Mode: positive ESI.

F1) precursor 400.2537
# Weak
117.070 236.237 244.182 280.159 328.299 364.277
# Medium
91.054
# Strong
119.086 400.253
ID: Ion C23H40Cl2N+, likely [M+H]+ of C23H39Cl2N; structure open. Likely class: Benzene and substituted derivatives. tR 614 s.
Assigned peaks: 400.253 = precursor; 364.277 = C23H39ClN+ loss of HCl; 280.159 = C14H28Cl2N+; 244.182 = C14H27ClN+; 236.237 = C16H30N+; 119.086 = C9H11+; 117.070 = C9H9+; 91.054 = C7H7+

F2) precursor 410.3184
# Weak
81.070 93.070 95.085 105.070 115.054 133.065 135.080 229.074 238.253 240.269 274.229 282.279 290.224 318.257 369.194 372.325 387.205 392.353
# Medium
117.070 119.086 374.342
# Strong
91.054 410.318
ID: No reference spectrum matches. Formula: undetermined. Losses from the precursor: HCl to 374.342. By mass alone: 135.080 C9H11O+, 119.086 C9H11+, 117.070 C9H9+, 115.054 C9H7+, 105.070 C8H9+, 91.054 C7H7+. Often a marker: 91.054 (benzyl or tropylium); isomers are possible. tR 615 s.

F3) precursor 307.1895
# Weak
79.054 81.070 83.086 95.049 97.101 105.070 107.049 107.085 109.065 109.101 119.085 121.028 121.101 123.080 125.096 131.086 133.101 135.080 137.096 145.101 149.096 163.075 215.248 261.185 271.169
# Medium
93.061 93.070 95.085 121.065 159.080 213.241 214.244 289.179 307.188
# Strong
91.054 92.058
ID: The ion is C18H27O4+. tR 613 s.
Assigned peaks: 307.188 = precursor; 289.179 = C18H25O3+ loss of H2O; 271.169 = C18H23O2+ loss of 2 H2O; 261.185 = C17H25O2+ loss of CH2O2; 163.075 = C10H11O2+; 159.080 = C11H11O+; 149.096 = C10H13O+; 145.101 = C11H13+; 137.096 = C9H13O+; 135.080 = C9H11O+; 133.101 = C10H13+; 131.086 = C10H11+; 125.096 = C8H13O+; 123.080 = C8H11O+; 121.101 = C9H13+; 121.065 = C8H9O+; 121.028 = C7H5O2+; 119.085 = C9H11+; 109.101 = C8H13+; 109.065 = C7H9O+; 107.085 = C8H11+; 107.049 = C7H7O+; 105.070 = C8H9+; 97.101 = C7H13+; 95.085 = C7H11+; 95.049 = C6H7O+; 93.070 = C7H9+; 91.054 = C7H7+; 83.086 = C6H11+; 81.070 = C6H9+; 79.054 = C6H7+

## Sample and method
Organism or sample type: Solanum lycopersicum
Instrument: Q Exactive
Preparation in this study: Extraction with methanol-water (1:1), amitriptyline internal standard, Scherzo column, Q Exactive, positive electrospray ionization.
Material: Seedling
Time: 48h
Method: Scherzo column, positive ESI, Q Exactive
Extract: methanol-water (1:1)
Title: Tomato Endophyte Positive Mode
Repository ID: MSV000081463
